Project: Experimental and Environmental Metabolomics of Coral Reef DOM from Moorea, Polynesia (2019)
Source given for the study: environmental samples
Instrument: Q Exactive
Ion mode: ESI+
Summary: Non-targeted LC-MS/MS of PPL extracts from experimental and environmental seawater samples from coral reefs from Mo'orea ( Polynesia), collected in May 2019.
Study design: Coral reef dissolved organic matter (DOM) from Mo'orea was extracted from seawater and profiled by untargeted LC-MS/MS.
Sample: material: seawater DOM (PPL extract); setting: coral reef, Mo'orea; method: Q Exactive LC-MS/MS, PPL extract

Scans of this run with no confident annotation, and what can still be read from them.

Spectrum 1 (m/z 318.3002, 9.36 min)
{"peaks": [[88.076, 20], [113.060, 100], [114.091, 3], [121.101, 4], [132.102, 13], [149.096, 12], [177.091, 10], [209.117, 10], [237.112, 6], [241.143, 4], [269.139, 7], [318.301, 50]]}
Tentative composition C18H40NO3+.
Fragment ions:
318.301 = C18H40NO3+ precursor
132.102 = C6H14NO2+
121.101 = C9H13+
113.060 = C6H9O2+
88.076 = C4H10NO+

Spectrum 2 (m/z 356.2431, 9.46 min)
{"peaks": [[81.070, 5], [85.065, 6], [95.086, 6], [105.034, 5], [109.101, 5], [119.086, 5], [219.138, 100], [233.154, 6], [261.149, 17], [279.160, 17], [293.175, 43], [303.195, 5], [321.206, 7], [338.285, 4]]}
Likely formula C19H30O5 ([M+NH4]+, ion C19H34NO5+).

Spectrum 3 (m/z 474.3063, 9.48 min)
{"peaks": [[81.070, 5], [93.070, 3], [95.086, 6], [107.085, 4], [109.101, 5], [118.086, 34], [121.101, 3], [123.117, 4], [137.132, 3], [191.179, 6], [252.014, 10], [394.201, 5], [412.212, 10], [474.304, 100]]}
Tentative composition C24H44NO8+. A better scan would help confirm this.
Fragment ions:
474.304 = C24H44NO8+ precursor
191.179 = C14H23+
137.132 = C10H17+
123.117 = C9H15+
121.101 = C9H13+
109.101 = C8H13+
107.085 = C8H11+
95.086 = C7H11+
93.070 = C7H9+
81.070 = C6H9+
